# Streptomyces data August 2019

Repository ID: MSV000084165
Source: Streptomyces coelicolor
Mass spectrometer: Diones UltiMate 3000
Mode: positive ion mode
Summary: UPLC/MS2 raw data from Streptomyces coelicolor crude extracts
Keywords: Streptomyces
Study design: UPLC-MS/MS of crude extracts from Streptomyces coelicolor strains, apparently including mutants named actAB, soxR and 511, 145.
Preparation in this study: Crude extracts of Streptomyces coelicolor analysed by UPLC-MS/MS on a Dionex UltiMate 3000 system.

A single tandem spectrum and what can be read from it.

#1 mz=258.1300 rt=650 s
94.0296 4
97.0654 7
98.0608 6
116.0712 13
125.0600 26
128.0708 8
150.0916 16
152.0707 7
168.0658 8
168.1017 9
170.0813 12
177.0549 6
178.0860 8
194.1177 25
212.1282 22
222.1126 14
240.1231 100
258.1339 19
By mass alone: 116.0712 C5H10NO2+. No formula scored well. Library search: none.
